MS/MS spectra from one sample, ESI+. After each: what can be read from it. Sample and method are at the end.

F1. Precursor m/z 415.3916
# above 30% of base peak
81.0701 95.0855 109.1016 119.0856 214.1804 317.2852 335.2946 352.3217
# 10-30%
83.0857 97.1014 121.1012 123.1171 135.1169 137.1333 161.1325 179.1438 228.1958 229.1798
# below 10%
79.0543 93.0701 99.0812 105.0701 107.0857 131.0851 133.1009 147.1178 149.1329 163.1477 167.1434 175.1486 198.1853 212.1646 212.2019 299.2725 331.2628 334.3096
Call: Fragments with one fitting formula: 163.1477 C12H19+, 161.1325 C12H17+, 149.1329 C11H17+, 137.1333 C10H17+, 135.1169 C10H15+, 133.1009 C10H13+, 131.0851 C10H11+, 123.1171 C9H15+, 121.1012 C9H13+, 119.0856 C9H11+, 109.1016 C8H13+, 107.0857 C8H11+, 105.0701 C8H9+, 97.1014 C7H13+, 95.0855 C7H11+, 93.0701 C7H9+, 83.0857 C6H11+, 81.0701 C6H9+. No formula scored well. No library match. Retention time: 5.3 min.

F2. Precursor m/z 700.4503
# above 30% of base peak
341.3056 [C21H41O3+]
# 10-30%
267.2681 [C18H35O+] 359.3162 [C21H43O4+]
# below 10%
81.0705 [C6H9+] 83.0858 [C6H11+] 91.0388 [C3H7O3+] 95.0857 [C7H11+] 97.1015 [C7H13+] 97.9275 109.1012 [C8H13+] 123.1177 [C9H15+] 193.2222 285.2776 323.0620 542.5077
Call: Best ion formula, uncertain: C33H66NO14+. Retention time: 5.3 min.

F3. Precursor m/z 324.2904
# above 30% of base peak
81.0701 [C6H9+] 95.0857 [C7H11+] 109.1015 [C8H13+] 307.2631 [C20H35O2+ loss of NH3]
# 10-30%
83.0858 [C6H11+] 93.0700 [C7H9+] 97.1016 [C7H13+] 121.1015 [C9H13+] 123.1171 [C9H15+] 135.1170 [C10H15+ loss of C10H23NO2] 141.1274 [C9H17O+ loss of C11H21NO] 282.3159 289.2528 [C20H33O+ loss of H2O + NH3] 324.2892 [precursor]
# below 10%
79.0548 [C6H7+] 85.1014 [C6H13+] 91.0545 [C7H7+] 97.0648 99.0803 [C6H11O+] 107.0857 [C8H11+] 111.1170 [C8H15+] 117.0222 133.1016 [C10H13+ loss of C10H25NO2] 137.1328 [C10H17+ loss of C10H21NO2] 147.1163 [C11H15+ loss of C9H23NO2] 149.0244 149.1325 [C11H17+ loss of C9H21NO2] 159.1167 167.1443 173.1335 175.1494 199.0326 242.8360 271.2418 [C20H31+ loss of 2 H2O + NH3] 283.0888
Call: Ion C20H38NO2+, likely [M+NH4]+ of C20H34O2; structure open. (p = 0.82). Retention time: 5.4 min.

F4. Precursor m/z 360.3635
# above 30% of base peak
91.0544 [C7H7+] 360.3632 [precursor]
# 10-30%
268.3001 [C18H38N+ loss of C7H8]
Call: [M]+ of C25H46N: Cetalkonium, CCCCCCCCCCCCCCCC[N+](C)(C)Cc1ccccc1, or an isomer much like it. Class: Benzene and substituted derivatives. (p = 0.97). Retention time: 5.4 min.
Structure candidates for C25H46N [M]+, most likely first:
Cetalkonium, CCCCCCCCCCCCCCCC[N+](C)(C)Cc1ccccc1 0.97
none of these 0.03

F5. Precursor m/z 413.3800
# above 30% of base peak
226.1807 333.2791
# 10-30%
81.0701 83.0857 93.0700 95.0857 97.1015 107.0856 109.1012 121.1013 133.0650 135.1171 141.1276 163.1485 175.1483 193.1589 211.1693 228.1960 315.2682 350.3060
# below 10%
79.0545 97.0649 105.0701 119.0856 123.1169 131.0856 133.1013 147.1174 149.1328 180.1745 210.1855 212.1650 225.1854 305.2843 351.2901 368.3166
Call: Fragments with one fitting formula: 163.1485 C12H19+, 149.1328 C11H17+, 147.1174 C11H15+, 141.1276 C9H17O+, 135.1171 C10H15+, 133.1013 C10H13+, 123.1169 C9H15+, 121.1013 C9H13+, 119.0856 C9H11+, 109.1012 C8H13+, 107.0856 C8H11+, 105.0701 C8H9+, 97.1015 C7H13+, 95.0857 C7H11+, 93.0700 C7H9+, 83.0857 C6H11+, 81.0701 C6H9+, 79.0545 C6H7+. No formula scored well. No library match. Retention time: 5.4 min.

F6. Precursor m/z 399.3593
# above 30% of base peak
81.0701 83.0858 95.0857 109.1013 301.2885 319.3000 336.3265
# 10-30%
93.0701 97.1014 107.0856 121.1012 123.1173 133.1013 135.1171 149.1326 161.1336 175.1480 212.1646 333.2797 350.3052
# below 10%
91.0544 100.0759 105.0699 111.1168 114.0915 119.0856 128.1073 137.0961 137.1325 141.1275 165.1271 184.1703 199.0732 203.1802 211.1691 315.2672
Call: Tentative formulas, best first: C23H47N2O3+ 0.61. Top candidate: [M+H]+ of C23H46N2O3. Assuming C23H47N2O3+: peaks explained: 350.3052 C22H40NO2+, 336.3265 C22H42NO+, 319.3000 C22H39O+, 301.2885 C22H37+, 212.1646 C12H22NO2+, 211.1691 C13H23O2+, 203.1802 C15H23+, 184.1703 C11H22NO+, 175.1480 C13H19+, 165.1271 C11H17O+, 161.1336 C12H17+, 149.1326 C11H17+, 141.1275 C9H17O+, 137.1325 C10H17+, 137.0961 C9H13O+, 135.1171 C10H15+, 133.1013 C10H13+, 128.1073 C7H14NO+, 123.1173 C9H15+, 121.1012 C9H13+, 119.0856 C9H11+, 114.0915 C6H12NO+, 111.1168 C8H15+, 109.1013 C8H13+, 107.0856 C8H11+, 105.0699 C8H9+, 100.0759 C5H10NO+, 97.1014 C7H13+, 95.0857 C7H11+, 93.0701 C7H9+, 91.0544 C7H7+, 83.0858 C6H11+, 81.0701 C6H9+. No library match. Retention time: 5.5 min.

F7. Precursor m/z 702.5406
# above 30% of base peak
89.0599 [C4H9O2+] 133.0861 [C6H13O3+]
# 10-30%
177.1124 [C8H17O4+] 503.3067 [C22H47O12+ loss of C13H29N]
# below 10%
84.0387 87.0442 [C4H7O2+] 99.1067 107.0714
Call: Ion C35H76NO12+, likely [M+NH4]+ of C35H72O12; structure open. Class: Organooxygen compounds. (p = 0.87). Retention time: 5.5 min.
Structure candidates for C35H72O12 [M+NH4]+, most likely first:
CCCCCCCCCCCCCOCCOCCOCCOCCOCCOCCOCCOCCOCCOCCOCCO 0.46
CC(C)CCCCCCCCCCOCCOCCOCCOCCOCCOCCOCCOCCOCCOCCOCCO 0.04
none of these 0.50

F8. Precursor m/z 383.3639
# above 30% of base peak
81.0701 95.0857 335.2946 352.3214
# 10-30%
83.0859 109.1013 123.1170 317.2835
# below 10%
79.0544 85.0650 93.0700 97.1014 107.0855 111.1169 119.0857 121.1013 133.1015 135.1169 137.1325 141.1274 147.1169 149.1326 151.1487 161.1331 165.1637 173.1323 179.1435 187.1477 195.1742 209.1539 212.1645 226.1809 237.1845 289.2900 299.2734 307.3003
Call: Neutral losses: CH5N to 352.3214. Fragments with one fitting formula: 161.1331 C12H17+, 137.1325 C10H17+, 135.1169 C10H15+, 123.1170 C9H15+, 121.1013 C9H13+, 109.1013 C8H13+, 107.0855 C8H11+, 97.1014 C7H13+, 95.0857 C7H11+, 83.0859 C6H11+, 81.0701 C6H9+. Tentative formulas, best first: C23H47N2O2+ 0.39. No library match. Retention time: 5.6 min.

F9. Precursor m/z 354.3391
# above 30% of base peak
81.0701 [C6H9+] 83.0857 [C6H11+] 95.0856 [C7H11+] 97.1013 [C7H13+] 109.1013 [C8H13+] 111.1170 [C8H15+] 121.1012 [C9H13+] 319.2997 [C22H39O+ loss of H2O + NH3] 336.2976 354.3405 [precursor]
# 10-30%
85.1014 [C6H13+] 93.0700 [C7H9+] 97.0649 [C6H9O+] 99.0805 [C6H11O+] 107.0856 [C8H11+] 122.1049 123.1170 [C9H15+] 125.1327 [C9H17+] 133.1013 [C10H13+] 135.1169 [C10H15+] 137.1324 [C10H17+] 147.1167 [C11H15+] 149.1330 [C11H17+] 151.1483 [C11H19+] 155.1429 [C10H19O+ loss of C12H25NO] 161.1326 [C12H17+ loss of C10H27NO2] 165.1279 [C11H17O+ loss of C11H27NO] 175.1484 [C13H19+ loss of C9H25NO2] 300.2755 301.2888 [C22H37+ loss of 2 H2O + NH3] 309.3146 [C21H41O+ loss of CH3NO] 318.2862 337.3103 [C22H41O2+ loss of NH3]
# below 10%
79.0544 [C6H7+] 111.0806 [C7H11O+] 179.1436 [C12H19O+ loss of C10H25NO]
Call: Composition C22H44NO2+; not identified further. (p = 0.96). Retention time: 5.7 min.

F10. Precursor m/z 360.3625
# above 30% of base peak
91.0543 [C7H7+] 360.3627 [precursor]
# 10-30%
268.2993 [C18H38N+ loss of C7H8]
# below 10%
84.0630 142.1072 300.3133
Call: [M]+ of C25H46N; a weak lead is Cetalkonium, CCCCCCCCCCCCCCCC[N+](C)(C)Cc1ccccc1 or something close to it. Class: Benzene and substituted derivatives. (p = 0.60). Retention time: 5.7 min.
Structure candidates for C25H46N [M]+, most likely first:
Cetalkonium, CCCCCCCCCCCCCCCC[N+](C)(C)Cc1ccccc1 0.60
benzyl-ethyl-methyl-pentadecylazanium, CCCCCCCCCCCCCCC[N+](C)(CC)Cc1ccccc1 0.04
benzyl(trihexyl)azanium, CCCCCC[N+](CCCCCC)(CCCCCC)Cc1ccccc1 0.04
none of these 0.32

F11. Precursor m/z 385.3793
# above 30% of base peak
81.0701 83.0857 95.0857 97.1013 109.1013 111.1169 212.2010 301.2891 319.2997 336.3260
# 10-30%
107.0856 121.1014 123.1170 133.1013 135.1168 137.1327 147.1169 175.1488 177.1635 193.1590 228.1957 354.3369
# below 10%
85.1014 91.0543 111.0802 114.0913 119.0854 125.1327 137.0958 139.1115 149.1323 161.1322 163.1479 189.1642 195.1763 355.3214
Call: Neutral losses: CH5N to 354.3369. Fragments with one fitting formula: 163.1479 C12H19+, 161.1322 C12H17+, 149.1323 C11H17+, 147.1169 C11H15+, 137.1327 C10H17+, 135.1168 C10H15+, 133.1013 C10H13+, 125.1327 C9H17+, 123.1170 C9H15+, 121.1014 C9H13+, 119.0854 C9H11+, 114.0913 C6H12NO+, 111.1169 C8H15+, 109.1013 C8H13+, 107.0856 C8H11+, 97.1013 C7H13+, 95.0857 C7H11+, 91.0543 C7H7+, 85.1014 C6H13+, 83.0857 C6H11+, 81.0701 C6H9+. Tentative formulas, best first: C23H49N2O2+ 0.37. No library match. Retention time: 5.7 min.

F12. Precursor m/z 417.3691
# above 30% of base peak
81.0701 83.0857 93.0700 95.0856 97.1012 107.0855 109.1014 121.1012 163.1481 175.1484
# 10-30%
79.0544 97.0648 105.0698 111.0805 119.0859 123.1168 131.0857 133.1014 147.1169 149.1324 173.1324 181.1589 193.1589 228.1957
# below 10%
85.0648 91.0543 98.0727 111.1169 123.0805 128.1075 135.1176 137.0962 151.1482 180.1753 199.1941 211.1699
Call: Tentative formulas, best first: C23H49N2O4+ 0.66. Assuming C23H49N2O4+: assigned ions: 228.1957 C13H26NO2+, 211.1699 C13H23O2+, 193.1589 C13H21O+, 181.1589 C12H21O+, 180.1753 C12H22N+, 175.1484 C13H19+, 173.1324 C13H17+, 163.1481 C12H19+, 151.1482 C11H19+, 149.1324 C11H17+, 147.1169 C11H15+, 137.0962 C9H13O+, 135.1176 C10H15+, 133.1014 C10H13+, 131.0857 C10H11+, 128.1075 C7H14NO+, 123.1168 C9H15+, 123.0805 C8H11O+, 121.1012 C9H13+, 119.0859 C9H11+, 111.0805 C7H11O+, 109.1014 C8H13+, 107.0855 C8H11+, 105.0698 C8H9+, 97.1012 C7H13+, 97.0648 C6H9O+, 95.0856 C7H11+, 93.0700 C7H9+, 91.0543 C7H7+, 85.0648 C5H9O+, 83.0857 C6H11+, 81.0701 C6H9+, 79.0544 C6H7+. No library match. Retention time: 5.8 min.

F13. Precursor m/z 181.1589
# above 30% of base peak
81.0701 [C6H9+ loss of C6H12O] 83.0859 [C6H11+ loss of C6H10O] 116.9719 121.1011 [C9H13+ loss of C3H8O] 125.0594 139.9882 163.1118 163.1482 [C12H19+ loss of H2O] 164.0819 181.1588 [precursor]
# 10-30%
93.0700 [C7H9+ loss of C5H12O] 95.0856 [C7H11+ loss of C5H10O] 97.0652 [C6H9O+ loss of C6H12] 97.1012 [C7H13+ loss of C5H8O] 107.0855 [C8H11+ loss of C4H10O]
# below 10%
79.0546 [C6H7+ loss of C6H14O] 82.0289 83.0493 [C5H7O+ loss of C7H14] 90.8714 111.0805 [C7H11O+ loss of C5H10] 111.9685 119.1385 135.1171 [C10H15+ loss of C2H6O] 135.9622 139.0975
Call: Composition C12H21O+; not identified further. (p = 0.93). Retention time: 5.8 min.

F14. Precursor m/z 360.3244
# above 30% of base peak
91.0541 [C7H7+] 268.2998 [C18H38N+ loss of C4H5NaO] 360.3228 [precursor]
# 10-30%
176.8589
Call: A weak lead: FA 22:1 amide, C22H43NO, [M+Na]+. This ion alone may not settle the call. (p = 0.53). Retention time: 6.2 min.

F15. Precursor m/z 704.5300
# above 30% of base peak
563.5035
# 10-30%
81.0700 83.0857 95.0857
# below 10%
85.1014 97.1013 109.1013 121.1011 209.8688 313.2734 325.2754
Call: Fragments with one fitting formula: 121.1011 C9H13+, 109.1013 C8H13+, 97.1013 C7H13+, 95.0857 C7H11+, 83.0857 C6H11+, 81.0700 C6H9+. Tentative formulas, best first: C38H74NO10+ 0.48. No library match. Retention time: 7.7 min.

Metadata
Organism or sample type: Cucumis melo
Instrument: Q Exactive
Sample: material: root, middle section; time: 5 days; treatment: uninoculated control
Data set: bacterized roots
